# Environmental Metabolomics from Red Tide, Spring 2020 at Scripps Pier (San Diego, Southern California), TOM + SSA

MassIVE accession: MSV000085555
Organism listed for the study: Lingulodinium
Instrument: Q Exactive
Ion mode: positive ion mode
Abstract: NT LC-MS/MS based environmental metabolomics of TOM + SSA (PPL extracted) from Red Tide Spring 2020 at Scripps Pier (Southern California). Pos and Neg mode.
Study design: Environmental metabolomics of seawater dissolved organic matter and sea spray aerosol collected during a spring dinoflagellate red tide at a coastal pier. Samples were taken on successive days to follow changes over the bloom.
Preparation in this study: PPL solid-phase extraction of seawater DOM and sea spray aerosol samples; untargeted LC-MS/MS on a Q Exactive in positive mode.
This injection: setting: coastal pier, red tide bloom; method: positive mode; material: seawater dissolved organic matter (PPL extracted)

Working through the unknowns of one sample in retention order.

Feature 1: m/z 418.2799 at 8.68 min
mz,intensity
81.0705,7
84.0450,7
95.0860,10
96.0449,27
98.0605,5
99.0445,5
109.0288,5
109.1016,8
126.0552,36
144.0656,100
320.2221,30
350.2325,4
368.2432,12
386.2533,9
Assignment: C21H40NO7+; most likely C21H39NO7 as [M+H]+. No structure assigned. Estimated probability 0.88.
Fragment ions: 81.0705: C6H9+ | 84.0450: C4H6NO+ | 95.0860: C7H11+ | 96.0449: C5H6NO+ | 98.0605: C5H8NO+ | 99.0445: C5H7O2+ | 109.0288: C6H5O2+ | 109.1016: C8H13+ | 126.0552: C6H8NO2+ | 144.0656: C6H10NO3+ | 320.2221: C19H30NO3+ loss of C2H10O4 | 350.2325: C20H32NO4+ loss of CH8O3 | 368.2432: C20H34NO5+ loss of CH6O2 | 386.2533: C20H36NO6+ loss of CH4O

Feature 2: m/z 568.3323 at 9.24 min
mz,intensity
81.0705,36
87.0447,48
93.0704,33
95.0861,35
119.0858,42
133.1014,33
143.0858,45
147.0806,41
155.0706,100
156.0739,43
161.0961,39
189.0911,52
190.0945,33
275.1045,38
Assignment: Ion formula probably C26H50NO12+. Estimated probability 0.63.
Fragment ions: 81.0705: C6H9+ | 87.0447: C4H7O2+ | 93.0704: C7H9+ | 95.0861: C7H11+ | 119.0858: C9H11+ | 133.1014: C10H13+ | 143.0858: C11H11+ | 147.0806: C10H11O+ | 155.0706: C8H11O3+ | 161.0961: C11H13O+ | 189.0911: C12H13O2+

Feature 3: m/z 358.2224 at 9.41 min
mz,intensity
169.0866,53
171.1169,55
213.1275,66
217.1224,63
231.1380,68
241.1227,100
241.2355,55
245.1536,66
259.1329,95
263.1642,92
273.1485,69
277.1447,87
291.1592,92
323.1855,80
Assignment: Neutral losses: H2O + NH3 to 323.1855. Tentative formulas, best first: C18H32NO6+ (score 0.69, explains 86%). If C18H32NO6+: fragments: 323.1855 C18H27O5+, 291.1592 C17H23O4+, 277.1447 C16H21O4+, 273.1485 C17H21O3+, 263.1642 C16H23O3+, 259.1329 C16H19O3+, 245.1536 C16H21O2+, 241.1227 C16H17O2+, 231.1380 C15H19O2+, 213.1275 C15H17O+, 171.1169 C13H15+, 169.0866 C9H13O3+. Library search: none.

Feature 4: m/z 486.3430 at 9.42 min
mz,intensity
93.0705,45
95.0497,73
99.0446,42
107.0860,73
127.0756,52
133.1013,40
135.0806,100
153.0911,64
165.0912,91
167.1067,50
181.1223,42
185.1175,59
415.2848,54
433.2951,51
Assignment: Ion formula probably C26H48NO7+. Estimated probability 0.60.
Fragment ions: 93.0705: C7H9+ | 95.0497: C6H7O+ | 99.0446: C5H7O2+ | 107.0860: C8H11+ | 127.0756: C7H11O2+ | 133.1013: C10H13+ | 135.0806: C9H11O+ | 153.0911: C9H13O2+ | 165.0912: C10H13O2+ | 167.1067: C10H15O2+ | 181.1223: C11H17O2+ | 185.1175: C10H17O3+ | 415.2848: C26H39O4+ loss of H9NO3 | 433.2951: C26H41O5+ loss of 2 H2O + NH3

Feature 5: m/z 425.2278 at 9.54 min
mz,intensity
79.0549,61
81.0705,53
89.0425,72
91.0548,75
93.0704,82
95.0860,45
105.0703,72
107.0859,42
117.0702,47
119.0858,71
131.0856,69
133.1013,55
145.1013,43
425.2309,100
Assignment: By mass alone: 145.1013 C11H13+, 133.1013 C10H13+, 131.0856 C10H11+, 119.0858 C9H11+, 117.0702 C9H9+, 107.0859 C8H11+, 105.0703 C8H9+, 95.0860 C7H11+, 93.0704 C7H9+, 91.0548 C7H7+, 81.0705 C6H9+. Often a marker: 91.0548 (benzyl or tropylium); isomers are possible. No formula scored well. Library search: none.

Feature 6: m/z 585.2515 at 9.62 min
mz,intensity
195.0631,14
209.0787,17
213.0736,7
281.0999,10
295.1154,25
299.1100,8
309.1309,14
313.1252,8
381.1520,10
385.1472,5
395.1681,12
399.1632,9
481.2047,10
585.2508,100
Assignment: No formula scored well. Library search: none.

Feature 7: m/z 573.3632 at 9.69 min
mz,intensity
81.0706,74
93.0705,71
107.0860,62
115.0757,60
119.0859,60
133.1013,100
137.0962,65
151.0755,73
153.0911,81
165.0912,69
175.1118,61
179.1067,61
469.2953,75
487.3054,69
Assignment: Ion formula probably C30H53O10+. Estimated probability 0.60.
Fragment ions: 81.0706: C6H9+ | 93.0705: C7H9+ | 107.0860: C8H11+ | 115.0757: C6H11O2+ | 119.0859: C9H11+ | 133.1013: C10H13+ | 137.0962: C9H13O+ | 151.0755: C9H11O2+ | 153.0911: C9H13O2+ | 165.0912: C10H13O2+ | 175.1118: C12H15O+ | 179.1067: C11H15O2+ | 469.2953: C29H41O5+ loss of CH12O5 | 487.3054: C29H43O6+ loss of CH10O4

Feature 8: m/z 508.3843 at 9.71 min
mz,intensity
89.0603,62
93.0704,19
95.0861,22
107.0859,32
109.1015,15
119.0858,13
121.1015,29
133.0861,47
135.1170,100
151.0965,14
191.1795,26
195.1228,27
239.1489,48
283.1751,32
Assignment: C26H54NO8+; most likely C26H50O8 as [M+NH4]+. No structure assigned. Estimated probability 0.75.
Fragment ions: 89.0603: C4H9O2+ | 93.0704: C7H9+ | 95.0861: C7H11+ | 107.0859: C8H11+ | 109.1015: C8H13+ | 119.0858: C9H11+ | 121.1015: C9H13+ | 133.0861: C6H13O3+ | 135.1170: C10H15+ | 151.0965: C6H15O4+ | 191.1795: C14H23+ | 195.1228: C8H19O5+ | 239.1489: C10H23O6+ | 283.1751: C12H27O7+

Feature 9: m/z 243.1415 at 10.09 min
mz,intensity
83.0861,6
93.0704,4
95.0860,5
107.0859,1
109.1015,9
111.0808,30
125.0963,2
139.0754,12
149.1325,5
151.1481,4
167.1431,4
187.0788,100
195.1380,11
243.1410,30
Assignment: C13H23O2S+; most likely C13H22O2S as [M+H]+. No structure assigned. Estimated probability 0.73.
Fragment ions: 83.0861: C6H11+ loss of C7H12O2S | 95.0860: C7H11+ loss of C6H12O2S | 109.1015: C8H13+ loss of C5H10O2S | 111.0808: C7H11O+ loss of C6H12OS | 139.0754: C8H11O2+ loss of C5H12S | 149.1325: C11H17+ loss of C2H6O2S | 151.1481: C11H19+ loss of C2H4O2S | 187.0788: C9H15O2S+ loss of C4H8 | 195.1380: C12H19O2+ loss of CH4S | 243.1410: C13H23O2S+ precursor

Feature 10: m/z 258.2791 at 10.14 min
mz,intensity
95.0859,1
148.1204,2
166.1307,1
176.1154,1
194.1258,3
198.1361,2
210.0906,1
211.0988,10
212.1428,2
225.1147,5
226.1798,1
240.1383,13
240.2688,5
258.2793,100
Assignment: Ion formula probably C16H36NO+.

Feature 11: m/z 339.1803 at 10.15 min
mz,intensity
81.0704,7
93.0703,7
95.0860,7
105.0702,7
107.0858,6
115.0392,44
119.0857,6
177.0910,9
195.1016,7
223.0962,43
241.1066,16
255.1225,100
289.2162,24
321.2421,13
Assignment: C18H27O6+; most likely C18H26O6 as [M+H]+. No structure assigned. Estimated probability 0.84.
Fragment ions: 81.0704: C6H9+ | 93.0703: C7H9+ | 95.0860: C7H11+ | 105.0702: C8H9+ | 107.0858: C8H11+ | 115.0392: C5H7O3+ | 119.0857: C9H11+ | 177.0910: C11H13O2+ loss of C7H14O4 | 195.1016: C11H15O3+ loss of C7H12O3 | 223.0962: C12H15O4+ loss of C6H12O2 | 241.1066: C12H17O5+ loss of C6H10O | 255.1225: C13H19O5+ loss of C5H8O

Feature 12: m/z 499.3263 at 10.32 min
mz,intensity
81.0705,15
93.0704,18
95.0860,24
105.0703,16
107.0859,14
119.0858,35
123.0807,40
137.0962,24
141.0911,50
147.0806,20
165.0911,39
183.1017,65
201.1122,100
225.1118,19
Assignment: C27H47O8+; most likely C27H46O8 as [M+H]+. No structure assigned. Estimated probability 0.86.
Fragment ions: 81.0705: C6H9+ | 93.0704: C7H9+ | 95.0860: C7H11+ | 105.0703: C8H9+ | 107.0859: C8H11+ | 119.0858: C9H11+ | 123.0807: C8H11O+ | 137.0962: C9H13O+ | 141.0911: C8H13O2+ | 147.0806: C10H11O+ | 165.0911: C10H13O2+ | 183.1017: C10H15O3+ | 201.1122: C10H17O4+ | 225.1118: C12H17O4+

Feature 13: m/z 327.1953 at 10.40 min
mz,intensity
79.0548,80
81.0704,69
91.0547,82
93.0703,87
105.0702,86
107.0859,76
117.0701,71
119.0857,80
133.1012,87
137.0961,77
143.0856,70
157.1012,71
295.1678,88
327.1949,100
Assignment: The ion is C21H27O3+. Estimated probability 0.95.
Fragment ions: 79.0548: C6H7+ | 81.0704: C6H9+ | 91.0547: C7H7+ | 93.0703: C7H9+ | 105.0702: C8H9+ | 107.0859: C8H11+ | 117.0701: C9H9+ | 119.0857: C9H11+ | 133.1012: C10H13+ loss of C11H14O3 | 137.0961: C9H13O+ loss of C12H14O2 | 143.0856: C11H11+ loss of C10H16O3 | 157.1012: C12H13+ loss of C9H14O3 | 327.1949: C21H27O3+ precursor

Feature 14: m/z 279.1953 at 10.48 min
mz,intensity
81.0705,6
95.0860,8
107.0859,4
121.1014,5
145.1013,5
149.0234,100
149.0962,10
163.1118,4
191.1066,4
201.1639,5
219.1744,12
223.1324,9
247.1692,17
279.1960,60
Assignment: The ion is C17H27O3+.

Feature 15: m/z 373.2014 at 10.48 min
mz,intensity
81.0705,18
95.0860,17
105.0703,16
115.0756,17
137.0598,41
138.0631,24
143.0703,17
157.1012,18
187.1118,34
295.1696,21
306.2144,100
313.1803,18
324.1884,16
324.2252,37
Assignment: The ion is C22H29O5+. Estimated probability 0.99.
Fragment ions: 81.0705: C6H9+ | 95.0860: C7H11+ | 105.0703: C8H9+ | 115.0756: C6H11O2+ | 137.0598: C8H9O2+ | 143.0703: C7H11O3+ | 157.1012: C12H13+ | 187.1118: C13H15O+ loss of C9H14O4 | 295.1696: C20H23O2+ loss of C2H6O3 | 313.1803: C20H25O3+ loss of C2H4O2

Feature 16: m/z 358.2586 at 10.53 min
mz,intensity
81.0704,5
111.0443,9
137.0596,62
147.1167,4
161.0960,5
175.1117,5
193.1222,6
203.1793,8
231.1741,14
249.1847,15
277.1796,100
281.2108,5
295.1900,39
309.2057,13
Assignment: Ion formula probably C19H36NO5+. Estimated probability 0.62.
Chance of each structure for C19H32O5 [M+NH4]+: COC(=O)CCCCCCCCCCC1(OC)OC(=O)C(C)=C1C 0.39 | other 0.61
Fragment ions: 81.0704: C6H9+ | 111.0443: C6H7O2+ | 137.0596: C8H9O2+ | 147.1167: C11H15+ | 161.0960: C11H13O+ loss of C8H23NO4 | 175.1117: C12H15O+ loss of C7H21NO4 | 193.1222: C12H17O2+ loss of C7H19NO3 | 231.1741: C16H23O+ loss of C3H13NO4 | 249.1847: C16H25O2+ loss of C3H11NO3 | 277.1796: C17H25O3+ loss of C2H11NO2 | 281.2108: C17H29O3+ loss of C2H7NO2 | 295.1900: C17H27O4+ loss of C2H9NO | 309.2057: C18H29O4+ loss of CH7NO

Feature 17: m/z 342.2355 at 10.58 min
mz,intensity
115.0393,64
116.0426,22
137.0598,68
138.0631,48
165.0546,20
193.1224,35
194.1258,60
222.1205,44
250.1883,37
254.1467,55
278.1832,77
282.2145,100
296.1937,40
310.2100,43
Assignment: Neutral losses: CH4O to 310.2100, C2H6O to 296.1937, C2H4O2 to 282.2145. By mass alone: 115.0393 C5H7O3+. No formula scored well. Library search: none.

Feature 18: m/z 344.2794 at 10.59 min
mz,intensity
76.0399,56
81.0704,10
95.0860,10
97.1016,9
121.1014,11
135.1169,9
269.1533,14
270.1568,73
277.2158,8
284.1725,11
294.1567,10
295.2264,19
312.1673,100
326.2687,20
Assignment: The ion is C19H38NO4+. Some main peaks are unassigned, so the spectrum may be mixed.

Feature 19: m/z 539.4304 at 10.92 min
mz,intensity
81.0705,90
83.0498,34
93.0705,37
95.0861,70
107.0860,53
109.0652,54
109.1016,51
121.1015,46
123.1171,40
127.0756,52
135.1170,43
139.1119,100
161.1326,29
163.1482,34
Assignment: Ion formula probably C32H59O6+. Another ion of the same compound would help confirm this. Estimated probability 0.58.
Fragment ions: 81.0705: C6H9+ | 83.0498: C5H7O+ | 93.0705: C7H9+ | 95.0861: C7H11+ | 107.0860: C8H11+ | 109.0652: C7H9O+ | 109.1016: C8H13+ | 121.1015: C9H13+ | 123.1171: C9H15+ | 127.0756: C7H11O2+ | 135.1170: C10H15+ | 139.1119: C9H15O+ | 161.1326: C12H17+ | 163.1482: C12H19+

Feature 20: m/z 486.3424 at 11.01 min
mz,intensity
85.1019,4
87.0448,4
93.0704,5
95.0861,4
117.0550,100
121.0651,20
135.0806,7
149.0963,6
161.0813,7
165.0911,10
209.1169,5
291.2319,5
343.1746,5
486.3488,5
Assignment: Tentatively CCCCCCCCCc1ccc(OCCOCCOCCOCCOCC(=O)OC)cc1 or a related isomer (C26H44O7, [M+NH4]+). Estimated probability 0.51.
Fragment ions: 85.1019: C6H13+ | 87.0448: C4H7O2+ | 93.0704: C7H9+ | 95.0861: C7H11+ | 117.0550: C5H9O3+ | 121.0651: C8H9O+ | 135.0806: C9H11O+ | 149.0963: C10H13O+ | 161.0813: C7H13O4+ | 165.0911: C10H13O2+ | 209.1169: C12H17O3+ | 291.2319: C19H31O2+ loss of C7H17NO5 | 343.1746: C17H27O7+ loss of C9H21N | 486.3488: C26H48NO7+ precursor

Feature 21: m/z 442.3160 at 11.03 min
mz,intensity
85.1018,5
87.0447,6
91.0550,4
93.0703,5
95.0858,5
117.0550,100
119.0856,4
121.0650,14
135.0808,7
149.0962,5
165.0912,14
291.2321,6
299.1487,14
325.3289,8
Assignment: Tentatively CCCCCCCCCc1ccc(OCCOCCOCCOCC(=O)OC)cc1 or a related isomer (C24H40O6, [M+NH4]+). Estimated probability 0.51.
Chance of each structure for C24H40O6 [M+NH4]+: CCCCCCCCCc1ccc(OCCOCCOCCOCC(=O)OC)cc1 0.17 | other 0.83
Fragment ions: 85.1018: C6H13+ | 87.0447: C4H7O2+ | 93.0703: C7H9+ | 95.0858: C7H11+ | 117.0550: C5H9O3+ | 119.0856: C9H11+ | 121.0650: C8H9O+ | 135.0808: C9H11O+ | 149.0962: C10H13O+ | 165.0912: C10H13O2+ | 291.2321: C19H31O2+ loss of C5H13NO4 | 299.1487: C15H23O6+ loss of C9H21N

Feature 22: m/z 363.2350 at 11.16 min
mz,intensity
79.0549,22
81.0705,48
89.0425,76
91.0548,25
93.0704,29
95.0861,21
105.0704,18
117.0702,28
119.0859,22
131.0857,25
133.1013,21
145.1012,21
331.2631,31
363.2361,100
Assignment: By mass alone: 145.1012 C11H13+, 133.1013 C10H13+, 131.0857 C10H11+, 119.0859 C9H11+, 117.0702 C9H9+, 105.0704 C8H9+, 95.0861 C7H11+, 93.0704 C7H9+, 91.0548 C7H7+. Often a marker: 91.0548 (benzyl or tropylium); isomers are possible. No formula scored well. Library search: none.

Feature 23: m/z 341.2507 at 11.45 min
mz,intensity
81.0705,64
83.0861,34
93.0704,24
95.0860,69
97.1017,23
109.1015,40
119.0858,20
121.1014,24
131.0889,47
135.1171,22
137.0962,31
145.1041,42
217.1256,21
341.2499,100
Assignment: By mass alone: 137.0962 C9H13O+, 135.1171 C10H15+, 121.1014 C9H13+, 119.0858 C9H11+, 109.1015 C8H13+, 97.1017 C7H13+, 95.0860 C7H11+, 93.0704 C7H9+, 83.0861 C6H11+, 81.0705 C6H9+. Tentative formulas, best first: C20H37O2S+ (score 0.43, explains 86%). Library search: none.

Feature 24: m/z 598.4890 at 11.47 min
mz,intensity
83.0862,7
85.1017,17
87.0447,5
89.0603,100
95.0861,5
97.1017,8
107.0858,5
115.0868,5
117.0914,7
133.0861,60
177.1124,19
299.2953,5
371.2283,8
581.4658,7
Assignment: Tentatively CCCCCCCCCCCCCCCOCCOCCOCCOCCOCCOCCOCCOCCO or a related isomer (C31H64O9, [M+NH4]+). Estimated probability 0.66.
Chance of each structure for C31H64O9 [M+NH4]+: CCCCCCCCCCCCCCCOCCOCCOCCOCCOCCOCCOCCOCCO 0.66 | other 0.34
Fragment ions: 83.0862: C6H11+ | 85.1017: C6H13+ | 87.0447: C4H7O2+ | 95.0861: C7H11+ | 97.1017: C7H13+ | 107.0858: C8H11+ | 117.0914: C6H13O2+ | 299.2953: C19H39O2+ | 371.2283: C16H35O9+

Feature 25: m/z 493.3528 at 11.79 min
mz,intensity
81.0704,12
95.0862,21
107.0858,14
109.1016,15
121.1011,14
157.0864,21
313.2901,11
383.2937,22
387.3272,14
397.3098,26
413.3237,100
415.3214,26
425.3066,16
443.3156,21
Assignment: Ion formula probably C29H49O6+. Estimated probability 0.60.
Fragment ions: 81.0704: C6H9+ | 95.0862: C7H11+ | 107.0858: C8H11+ | 109.1016: C8H13+ | 121.1011: C9H13+ | 157.0864: C8H13O3+ | 313.2901: C23H37+ loss of C6H12O6 | 383.2937: C26H39O2+ loss of C3H10O4 | 387.3272: C26H43O2+ loss of C3H6O4 | 397.3098: C27H41O2+ loss of C2H8O4 | 415.3214: C27H43O3+ loss of C2H6O3 | 425.3066: C28H41O3+ loss of CH8O3 | 443.3156: C28H43O4+ loss of CH6O2

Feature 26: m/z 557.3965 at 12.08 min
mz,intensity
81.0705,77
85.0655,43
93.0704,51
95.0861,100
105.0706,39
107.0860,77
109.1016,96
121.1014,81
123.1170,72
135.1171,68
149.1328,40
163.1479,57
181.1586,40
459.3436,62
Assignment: By mass alone: 163.1479 C12H19+, 149.1328 C11H17+, 135.1171 C10H15+, 123.1170 C9H15+, 121.1014 C9H13+, 109.1016 C8H13+, 107.0860 C8H11+, 95.0861 C7H11+, 93.0704 C7H9+. No formula scored well. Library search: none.

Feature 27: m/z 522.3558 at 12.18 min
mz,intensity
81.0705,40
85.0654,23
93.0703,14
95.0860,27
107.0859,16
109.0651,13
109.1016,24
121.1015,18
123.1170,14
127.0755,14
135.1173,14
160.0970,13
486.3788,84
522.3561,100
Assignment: Neutral losses: HCl to 486.3788. By mass alone: 160.0970 C7H14NO3+, 135.1173 C10H15+, 127.0755 C7H11O2+, 123.1170 C9H15+, 121.1015 C9H13+, 109.1016 C8H13+, 109.0651 C7H9O+, 107.0859 C8H11+, 95.0860 C7H11+, 93.0703 C7H9+, 85.0654 C5H9O+. No formula scored well. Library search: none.

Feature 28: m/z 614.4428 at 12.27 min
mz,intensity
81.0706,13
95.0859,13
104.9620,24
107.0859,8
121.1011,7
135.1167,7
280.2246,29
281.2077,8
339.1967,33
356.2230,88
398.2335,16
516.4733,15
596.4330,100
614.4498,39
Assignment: Neutral losses: H2O to 596.4330. By mass alone: 135.1167 C10H15+, 121.1011 C9H13+, 107.0859 C8H11+, 95.0859 C7H11+. Tentative formulas, best first: C32H65NNaO6S+ (score 0.22, explains 78%). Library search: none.

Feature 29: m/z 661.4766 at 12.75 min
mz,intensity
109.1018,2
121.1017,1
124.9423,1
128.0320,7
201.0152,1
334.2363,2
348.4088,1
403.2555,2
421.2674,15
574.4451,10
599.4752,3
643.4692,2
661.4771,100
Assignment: Tentatively CC(C)CCCCCCCC=CCCC(=O)OC(CCCCCCCCCCC(C)C)CC(=O)NCC(=O)NC(CO)C(=O)O or a related isomer (C36H66N2O7, [M+Na]+). Estimated probability 0.52.
Chance of each structure for C36H66N2O7 [M+Na]+: CC(C)CCCCCCCC=CCCC(=O)OC(CCCCCCCCCCC(C)C)CC(=O)NCC(=O)NC(CO)C(=O)O 0.52 | CCCCCC=CCCCCCCCC(=O)OC(CCCCCCCC)CCCCCCC(=O)NCC(=O)NC(CO)C(=O)O 0.13 | other 0.35
Fragment ions: 109.1018: C8H13+ | 121.1017: C9H13+ | 128.0320: C3H7NNaO3+ | 334.2363: C18H33NNaO3+ | 421.2674: C21H38N2NaO5+ | 574.4451: C33H61NNaO5+ loss of C3H5NO2 | 599.4752: C35H64N2NaO4+ loss of CH2O3 | 661.4771: C36H66N2NaO7+ precursor
